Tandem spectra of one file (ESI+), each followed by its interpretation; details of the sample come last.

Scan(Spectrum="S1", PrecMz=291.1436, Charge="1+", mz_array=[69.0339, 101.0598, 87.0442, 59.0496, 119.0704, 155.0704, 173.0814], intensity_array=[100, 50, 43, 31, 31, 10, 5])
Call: Main product ions: 101.0598 C5H9O2+, 69.0339 C4H5O+. [M+H]+ of C13H22O7; best candidate, uncertain: COC(=O)CC(C)OC(=O)CC(C)OC(=O)CC(C)O. Class: Carboxylic acids and derivatives. Confidence 0.54. Eluted at 3.1 min.
Ranked candidates for C13H22O7 [M+H]+: 0.54 COC(=O)CC(C)OC(=O)CC(C)OC(=O)CC(C)O; 0.04 3-[3-(4-hydroxybutanoyloxy)pentanoyloxy]butanoic acid, CCC(CC(=O)OC(C)CC(=O)O)OC(=O)CCCO; 0.42 none of these

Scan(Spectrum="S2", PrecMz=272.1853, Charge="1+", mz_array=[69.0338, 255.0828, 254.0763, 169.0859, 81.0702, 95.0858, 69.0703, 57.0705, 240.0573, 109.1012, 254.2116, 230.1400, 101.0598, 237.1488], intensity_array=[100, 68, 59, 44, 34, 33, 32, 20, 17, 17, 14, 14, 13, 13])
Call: Precursor loses H2O + NH3 to 237.1488, C3H6 to 230.1400. Main product ions: 169.0859 C9H13O3+, 95.0858 C7H11+, 81.0702 C6H9+, 69.0338 C4H5O+. Ion formula probably C14H26NO4+. Confidence 0.83. Eluted at 3.1 min.
Ranked candidates for C14H22O4 [M+NH4]+: 0.10 C=C(C)C(=O)OC1(C(C)C)CC(=O)OC1C(C)C; 0.90 none of these

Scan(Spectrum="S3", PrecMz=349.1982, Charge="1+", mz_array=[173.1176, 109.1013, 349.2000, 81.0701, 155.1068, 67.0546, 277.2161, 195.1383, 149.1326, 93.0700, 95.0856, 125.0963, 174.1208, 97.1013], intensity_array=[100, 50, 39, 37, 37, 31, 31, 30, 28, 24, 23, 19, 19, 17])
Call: Fragment formulas: 173.1176 C9H17O3+, 109.1013 C8H13+, 81.0701 C6H9+. Ion formula probably C18H30NaO5+. Confidence 0.67. Eluted at 3.0 min.

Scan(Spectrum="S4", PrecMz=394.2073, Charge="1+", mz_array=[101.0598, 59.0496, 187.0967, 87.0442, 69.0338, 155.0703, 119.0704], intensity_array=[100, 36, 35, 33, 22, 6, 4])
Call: Assigned ions: 187.0967 C9H15O4+, 101.0598 C5H9O2+, 87.0442 C4H7O2+, 59.0496 C3H7O+. Ion formula probably C17H32NO9+. Confidence 0.57. Eluted at 3.0 min.
Ranked candidates for C17H28O9 [M+NH4]+: 0.13 COC(=O)CC(C)OC(=O)CC(C)OC(=O)CC(C)OC(=O)CC(C)O (in silico); 0.87 none of these

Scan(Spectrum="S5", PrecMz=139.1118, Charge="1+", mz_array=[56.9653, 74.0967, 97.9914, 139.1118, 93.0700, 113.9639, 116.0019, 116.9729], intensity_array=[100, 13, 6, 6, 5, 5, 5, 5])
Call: Ion formula C9H15O+; adduct and structure open. Much of the strong signal is not assigned to this ion. Eluted at 3.0 min.

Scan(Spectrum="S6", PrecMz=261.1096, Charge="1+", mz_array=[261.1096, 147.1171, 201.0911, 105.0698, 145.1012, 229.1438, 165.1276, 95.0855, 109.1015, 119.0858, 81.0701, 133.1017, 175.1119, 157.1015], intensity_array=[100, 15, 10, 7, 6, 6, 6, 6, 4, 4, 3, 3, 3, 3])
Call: Fragments: 201.0911 C13H13O2+, 147.1171 C11H15+, 145.1012 C11H13+, 105.0698 C8H9+. Ion formula probably C13H18NaO4+. Confidence 0.59. Eluted at 3.1 min.

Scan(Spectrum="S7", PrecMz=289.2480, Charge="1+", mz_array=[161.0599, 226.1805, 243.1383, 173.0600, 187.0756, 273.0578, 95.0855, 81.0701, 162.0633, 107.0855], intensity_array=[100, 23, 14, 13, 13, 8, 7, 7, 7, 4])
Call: Ion formula probably C15H33N2O3+. A better scan would help confirm this. Much of the strong signal is not assigned to this ion. Eluted at 3.0 min.

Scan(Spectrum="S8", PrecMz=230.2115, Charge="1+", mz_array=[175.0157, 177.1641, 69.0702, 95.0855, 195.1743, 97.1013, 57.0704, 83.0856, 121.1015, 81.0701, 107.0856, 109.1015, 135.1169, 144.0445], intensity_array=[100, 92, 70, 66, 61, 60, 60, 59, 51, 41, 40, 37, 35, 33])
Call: Precursor loses H2O + NH3 to 195.1743. Peaks explained: 195.1743 C13H23O+, 177.1641 C13H21+, 97.1013 C7H13+, 95.0855 C7H11+, 69.0702 C5H9+, 57.0704 C4H9+. Ion formula C13H28NO2+; adduct and structure open. Confidence 0.92. Eluted at 3.1 min.

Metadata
Source given for the study: environmental samples
Acquired on: Q Exactive
Preparation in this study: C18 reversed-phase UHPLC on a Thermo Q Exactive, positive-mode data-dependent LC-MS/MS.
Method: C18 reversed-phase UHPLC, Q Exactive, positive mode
Data set: EMP 500 Metabolomics
